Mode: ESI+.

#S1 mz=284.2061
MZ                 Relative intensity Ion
240.1523           56
239.1489           999                C10H23O6+ (loss of C2H7N)
195.1229           47                 C8H19O5+ (loss of C4H11NO)
194.0785           29
177.1121           114
151.0965           58                 C6H15O4+ (loss of C6H15NO2)
134.0888           29
133.0859           706
103.0389           21
90.0629            20
89.0597            920                C4H9O2+ (loss of C8H21NO4)
-> [M+NH4]+ of C12H26O6; best candidate, uncertain: 3,6,9,12,15-Pentaoxaheptadecan-1-ol, CCOCCOCCOCCOCCOCCO. Estimated probability 0.55. tR 0.6 min.
Ranked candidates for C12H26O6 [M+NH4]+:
3,6,9,12,15-Pentaoxaheptadecan-1-ol, CCOCCOCCOCCOCCOCCO (55%)
none of these (45%)

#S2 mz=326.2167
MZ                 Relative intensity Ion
304.0722           22
303.1753           21
196.1259           48
195.1225           999                C8H19O5+ (loss of C6H13NO2)
177.1120           76                 C8H17O4+ (loss of C6H15NO3)
151.0964           59                 C6H15O4+ (loss of C8H17NO3)
133.0858           378
132.1018           775                C6H14NO2+ (loss of C8H18O5)
107.0702           68                 C4H11O3+
89.0597            721                C4H9O2+
86.0964            826                C5H12N+
-> Ion formula probably C14H32NO7+. Another ion of the same compound would help confirm this. Estimated probability 0.87. tR 0.4 min.

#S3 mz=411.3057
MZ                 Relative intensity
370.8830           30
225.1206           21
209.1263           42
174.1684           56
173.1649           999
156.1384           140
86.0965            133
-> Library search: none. Ranked ion formulas (unconfirmed): C19H43N2O7+, score 0.19. Small ions: 173.1649 C9H21N2O+, 156.1384 C9H18NO+, 86.0965 C5H12N+. tR 0.6 min.

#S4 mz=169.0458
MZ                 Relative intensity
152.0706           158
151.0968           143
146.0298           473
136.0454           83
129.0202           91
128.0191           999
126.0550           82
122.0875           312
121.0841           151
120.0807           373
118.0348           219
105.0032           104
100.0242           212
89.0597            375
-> Probably not a sample metabolite as such: magnesium adduct ion, MgC5H9N2O3+. A better scan would help confirm this. Estimated probability 0.91. tR 0.4 min.

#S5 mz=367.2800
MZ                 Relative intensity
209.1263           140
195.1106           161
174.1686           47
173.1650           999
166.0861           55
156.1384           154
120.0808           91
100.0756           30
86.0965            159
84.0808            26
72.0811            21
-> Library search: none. Ranked ion formulas (unconfirmed): C17H39N2O6+, score 0.27. Small ions: 173.1650 C9H21N2O+, 156.1384 C9H18NO+, 120.0808 C8H10N+, 86.0965 C5H12N+. Commonly read as 86.0965 (leucine or isoleucine immonium), though other structures fit. tR 0.5 min.

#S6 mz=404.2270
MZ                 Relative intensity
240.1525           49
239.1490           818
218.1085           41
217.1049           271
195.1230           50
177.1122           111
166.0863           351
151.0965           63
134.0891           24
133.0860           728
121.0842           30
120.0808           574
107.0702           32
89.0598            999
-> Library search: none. No confident formula. Small ions: 151.0965 C6H15O4+, 120.0808 C8H10N+, 89.0598 C4H9O2+. Commonly read as 120.0808 (phenylalanine immonium), 89.0598 (polyethylene glycol unit), though other structures fit. tR 0.5 min.

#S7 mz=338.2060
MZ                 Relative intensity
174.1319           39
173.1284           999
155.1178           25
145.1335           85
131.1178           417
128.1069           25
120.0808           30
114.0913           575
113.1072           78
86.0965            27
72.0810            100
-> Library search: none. Ranked ion formulas (unconfirmed): C17H28N3O4+, score 0.31. Small ions: 173.1284 C8H17N2O2+, 145.1335 C7H17N2O+, 131.1178 C6H15N2O+, 114.0913 C6H12NO+, 113.1072 C6H13N2+, 72.0810 C4H10N+. tR 0.5 min.

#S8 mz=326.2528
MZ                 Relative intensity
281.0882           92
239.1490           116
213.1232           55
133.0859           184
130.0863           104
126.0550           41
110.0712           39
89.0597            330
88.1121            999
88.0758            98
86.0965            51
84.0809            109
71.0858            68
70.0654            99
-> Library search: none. No confident formula. Small ions: 89.0597 C4H9O2+, 88.1121 C5H14N+, 88.0758 C4H10NO+, 86.0965 C5H12N+, 84.0809 C5H10N+, 71.0858 C5H11+, 70.0654 C4H8N+. Commonly read as 89.0597 (polyethylene glycol unit), though other structures fit. tR 0.6 min.

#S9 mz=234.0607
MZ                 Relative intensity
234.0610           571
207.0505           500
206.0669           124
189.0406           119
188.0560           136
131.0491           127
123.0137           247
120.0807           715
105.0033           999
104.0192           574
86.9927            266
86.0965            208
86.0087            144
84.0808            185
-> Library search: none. No confident formula. Neutral losses: HCN to 207.0505, CO to 206.0669, CH3NO to 189.0406, CH2O2 to 188.0560. tR 0.4 min.

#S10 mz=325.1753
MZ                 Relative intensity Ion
195.1230           60                 C8H19O5+ (loss of C8H6N2)
167.0897           24
166.0862           375                C9H12NO2+ (loss of C7H13NO3)
160.0968           240                C7H14NO3+ (loss of C9H11NO2)
142.0862           88                 C7H12NO2+ (loss of C9H13NO3)
133.0856           21
132.1017           43                 C6H14NO2+ (loss of C10H11NO3)
121.0841           31
120.0807           564                C8H10N+
101.0789           29
100.0756           999                C5H10NO+
89.0597            43                 C4H9O2+
86.0964            48                 C5H12N+
86.0600            60                 C4H8NO+
-> C16H25N2O5+; most likely C16H24N2O5 as [M+H]+. No structure assigned. A better scan would help confirm this. Estimated probability 0.74. tR 0.5 min.

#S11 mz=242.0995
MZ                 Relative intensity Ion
242.0998           999                C9H17NNaO5+ precursor
224.0896           106                C9H15NNaO4+ (loss of H2O)
218.9836           48
214.1099           22
213.1084           46
197.1280           16
153.0522           96                 C6H10NaO3+ (loss of C3H7NO2)
145.1335           45
127.0501           144
117.0547           43                 C5H9O3+ (loss of C4H8NNaO2)
112.0368           110                C3H7NNaO2+ (loss of C6H10O3)
99.0440            25                 C5H7O2+ (loss of C4H10NNaO3)
84.0809            23                 C5H10N+ (loss of C4H7NaO5)
70.0654            44                 C4H8N+ (loss of C5H9NaO5)
-> The ion is C9H17NNaO5+. Estimated probability 0.98. tR 0.5 min.

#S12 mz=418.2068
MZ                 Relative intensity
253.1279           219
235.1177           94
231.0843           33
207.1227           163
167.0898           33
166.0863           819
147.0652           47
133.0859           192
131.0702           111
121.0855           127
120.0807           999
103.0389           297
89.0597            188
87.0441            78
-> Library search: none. Ranked ion formulas (unconfirmed): C19H32NO9+, score 0.86. If right, neutral C19H28O9, [M+NH4]+. If C19H32NO9+: assigned ions: 253.1279 C10H21O7+, 235.1177 C10H19O6+, 207.1227 C9H19O5+, 166.0863 C9H12NO2+, 147.0652 C6H11O4+, 131.0702 C6H11O3+, 103.0389 C4H7O3+, 89.0597 C4H9O2+, 87.0441 C4H7O2+. tR 0.5 min.

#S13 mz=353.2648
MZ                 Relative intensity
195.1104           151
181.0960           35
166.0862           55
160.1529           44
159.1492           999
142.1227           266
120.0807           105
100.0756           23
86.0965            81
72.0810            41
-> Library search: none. Ranked ion formulas (unconfirmed): C16H37N2O6+, score 0.16. Small ions: 159.1492 C8H19N2O+, 142.1227 C8H16NO+, 120.0807 C8H10N+, 86.0965 C5H12N+. tR 0.4 min.

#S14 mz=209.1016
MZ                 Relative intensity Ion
204.0715           531
187.0626           113
186.0610           999
176.0767           142
163.0966           223                C7H15O4+ (loss of CH2O2)
158.0663           110
150.0547           123
118.0348           120
103.0752           129                C5H11O2+ (loss of C3H6O4)
103.0389           717                C4H7O3+ (loss of C4H10O3)
89.0597            272                C4H9O2+ (loss of C4H8O4)
87.0441            616                C4H7O2+ (loss of C4H10O4)
77.0598            109                C3H9O2+ (loss of C5H8O4)
59.0495            182                C3H7O+ (loss of C5H10O5)
-> The ion is C8H17O6+. Estimated probability 0.99. tR 0.4 min.

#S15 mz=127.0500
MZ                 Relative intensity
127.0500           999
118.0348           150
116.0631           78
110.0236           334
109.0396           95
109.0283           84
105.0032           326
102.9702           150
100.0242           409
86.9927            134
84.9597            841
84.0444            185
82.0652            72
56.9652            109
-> Likely Thymine, Cc1cnc(O)nc1O (C5H6N2O2, [M+H]+). tR 0.5 min.

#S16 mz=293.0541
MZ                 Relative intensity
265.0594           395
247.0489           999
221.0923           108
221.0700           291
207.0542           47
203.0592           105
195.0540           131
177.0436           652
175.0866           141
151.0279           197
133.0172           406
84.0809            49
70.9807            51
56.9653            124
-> Probably not a sample metabolite as such: calcium adduct ion, CaC9H17O8+. Estimated probability 0.74. tR 0.5 min.

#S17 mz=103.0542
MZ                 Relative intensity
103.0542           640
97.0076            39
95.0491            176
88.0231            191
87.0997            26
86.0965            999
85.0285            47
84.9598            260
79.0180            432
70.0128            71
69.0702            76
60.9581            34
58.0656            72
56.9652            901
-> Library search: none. No confident formula. tR 0.6 min.

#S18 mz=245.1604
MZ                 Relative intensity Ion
245.1606           999                C10H21N4O3+ precursor
228.1344           215                C10H18N3O3+ (loss of NH3)
208.0968           92
186.1124           305                C9H16NO3+ (loss of CH5N3)
185.1283           152                C9H17N2O2+ (loss of CH4N2O)
175.1189           238                C6H15N4O2+ (loss of C4H6O)
158.0924           329                C6H12N3O2+ (loss of C4H9NO)
116.0705           155                C5H10NO2+ (loss of C5H11N3O)
115.0865           160                C5H11N2O+ (loss of C5H10N2O2)
114.0913           555                C6H12NO+ (loss of C4H9N3O2)
112.0868           92                 C5H10N3+ (loss of C5H11NO3)
100.0756           277                C5H10NO+ (loss of C5H11N3O2)
72.0810            90                 C4H10N+ (loss of C6H11N3O3)
70.0654            215                C4H8N+ (loss of C6H13N3O3)
-> [M+H]+ of C10H20N4O3; a weak lead is C4:0 N-Acyl Arginine, CCCC(=O)NC(CCCNC(=N)N)C(=O)O or something close to it. This structure is predicted, not taken from a compound database. Estimated probability 0.74. tR 0.5 min.
Ranked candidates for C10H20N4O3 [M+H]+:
C4:0 N-Acyl Arginine, CCCC(=O)NC(CCCNC(=N)N)C(=O)O (in silico) (74%)
none of these (26%)

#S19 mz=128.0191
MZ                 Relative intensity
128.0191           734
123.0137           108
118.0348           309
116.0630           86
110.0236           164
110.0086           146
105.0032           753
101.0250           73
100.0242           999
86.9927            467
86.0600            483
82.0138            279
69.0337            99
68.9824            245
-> Probably not a sample metabolite as such: magnesium adduct ion, MgC3H6NO3+. Estimated probability 0.73. tR 0.4 min.

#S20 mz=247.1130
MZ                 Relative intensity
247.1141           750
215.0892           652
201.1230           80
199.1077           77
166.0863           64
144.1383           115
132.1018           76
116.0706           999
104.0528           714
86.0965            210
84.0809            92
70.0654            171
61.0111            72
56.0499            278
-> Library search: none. No confident formula. Small ions: 144.1383 C8H18NO+, 132.1018 C6H14NO2+, 116.0706 C5H10NO2+, 86.0965 C5H12N+, 84.0809 C5H10N+, 70.0654 C4H8N+, 56.0499 C3H6N+. Commonly read as 86.0965 (leucine or isoleucine immonium), 70.0654 (proline immonium), though other structures fit. tR 0.6 min.

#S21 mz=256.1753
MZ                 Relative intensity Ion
240.1523           36
239.1489           478                C10H23O6+ (loss of NH3)
195.1227           35
177.1121           80                 C8H17O4+ (loss of C2H9NO2)
151.0965           48                 C6H15O4+ (loss of C4H11NO2)
134.0892           24
133.0859           605
90.0630            26
89.0597            999                C4H9O2+ (loss of C6H17NO4)
-> [M+NH4]+ of C10H22O6; probably pentaethylene glycol, OCCOCCOCCOCCOCCO or a near isomer. Estimated probability 0.75. tR 0.6 min.
Ranked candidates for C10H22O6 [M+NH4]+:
pentaethylene glycol, OCCOCCOCCOCCOCCO (46%)
none of these (54%)

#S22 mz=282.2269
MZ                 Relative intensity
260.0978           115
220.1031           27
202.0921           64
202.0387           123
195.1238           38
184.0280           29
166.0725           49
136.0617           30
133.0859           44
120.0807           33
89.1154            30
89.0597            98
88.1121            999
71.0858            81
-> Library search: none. No confident formula. Small ions: 88.1121 C5H14N+, 71.0858 C5H11+. tR 0.5 min.

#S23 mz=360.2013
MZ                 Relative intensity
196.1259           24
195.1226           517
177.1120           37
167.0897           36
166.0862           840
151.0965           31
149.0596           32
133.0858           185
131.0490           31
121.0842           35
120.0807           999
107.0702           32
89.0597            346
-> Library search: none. Ranked ion formulas (unconfirmed): C17H30NO7+, score 0.89. If C17H30NO7+: assigned ions: 195.1226 C8H19O5+, 166.0862 C9H12NO2+, 89.0597 C4H9O2+. tR 0.5 min.

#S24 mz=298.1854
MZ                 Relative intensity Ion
280.1175           554
276.0752           346
262.1071           587
253.1280           999                C10H21O7+ (loss of C2H7N)
235.1176           419                C10H19O6+ (loss of C2H9NO)
234.1126           624
207.1229           576                C9H19O5+ (loss of C3H9NO2)
133.0860           624
131.0703           361                C6H11O3+ (loss of C6H17NO4)
121.0859           322                C5H13O3+ (loss of C7H15NO4)
120.0808           263
103.0390           976                C4H7O3+ (loss of C8H21NO4)
89.0598            515                C4H9O2+
87.0441            289                C4H7O2+
-> The ion is C12H28NO7+. A better scan would help confirm this. Estimated probability 0.94. tR 0.6 min.

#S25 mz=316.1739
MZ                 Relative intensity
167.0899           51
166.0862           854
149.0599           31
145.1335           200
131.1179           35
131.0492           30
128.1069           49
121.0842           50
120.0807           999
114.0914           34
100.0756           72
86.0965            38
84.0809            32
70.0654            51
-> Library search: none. Ranked ion formulas (unconfirmed): C15H26NO6+, score 0.11. Small ions: 145.1335 C7H17N2O+, 120.0807 C8H10N+, 100.0756 C5H10NO+, 70.0654 C4H8N+. Commonly read as 120.0807 (phenylalanine immonium), though other structures fit. tR 0.5 min.

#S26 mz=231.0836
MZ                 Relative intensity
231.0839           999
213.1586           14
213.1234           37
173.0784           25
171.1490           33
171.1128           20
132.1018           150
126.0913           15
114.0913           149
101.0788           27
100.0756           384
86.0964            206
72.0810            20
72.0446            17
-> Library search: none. No confident formula. Small ions: 100.0756 C5H10NO+, 72.0810 C4H10N+. tR 0.4 min.

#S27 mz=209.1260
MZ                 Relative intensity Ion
209.1262           999                C9H18N2NaO2+ precursor
186.0610           29
164.1078           24
163.0965           110
133.0860           15
110.0600           21                 C6H8NO+ (loss of C3H10NNaO)
107.0703           24
103.0753           68                 C5H11O2+ (loss of C4H7N2Na)
103.0390           360
100.0757           19                 C5H10NO+ (loss of C4H8NNaO)
89.0597            136
87.0441            322                C4H7O2+ (loss of C5H11N2Na)
77.0599            54                 C3H9O2+ (loss of C6H9N2Na)
59.0496            91                 C3H7O+ (loss of C6H11N2NaO)
-> Ion formula probably C9H18N2NaO2+. Estimated probability 0.59. tR 0.5 min.

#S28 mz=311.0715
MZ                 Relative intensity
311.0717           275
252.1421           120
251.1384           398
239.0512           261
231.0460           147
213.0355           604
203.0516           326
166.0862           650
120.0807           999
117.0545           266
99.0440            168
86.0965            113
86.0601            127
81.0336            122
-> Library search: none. Ranked ion formulas (unconfirmed): C9H15N2O10+, score 0.81. If right, neutral C9H14N2O10, [M+H]+. If C9H15N2O10+: peaks explained: 239.0512 C6H11N2O8+, 231.0460 C4H11N2O9+, 213.0355 C4H9N2O8+, 203.0516 C3H11N2O8+, 117.0545 C5H9O3+, 99.0440 C5H7O2+, 86.0965 C5H12N+, 86.0601 C4H8NO+, 81.0336 C5H5O+. tR 0.5 min.

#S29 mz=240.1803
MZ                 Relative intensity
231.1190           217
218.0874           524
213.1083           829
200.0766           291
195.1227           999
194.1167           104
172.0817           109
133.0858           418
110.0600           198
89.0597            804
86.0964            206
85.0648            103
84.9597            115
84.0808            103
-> The ion is C10H26NO5+. A better scan would help confirm this. tR 0.4 min.

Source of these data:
Source: Homo sapiens
Instrument: Q Exactive
Study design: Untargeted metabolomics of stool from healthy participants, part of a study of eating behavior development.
Clinical group: healthy
Extract: ethanol-water (9:1)
Method: C18 RP-UHPLC, Q Exactive, positive mode
Material: stool
Data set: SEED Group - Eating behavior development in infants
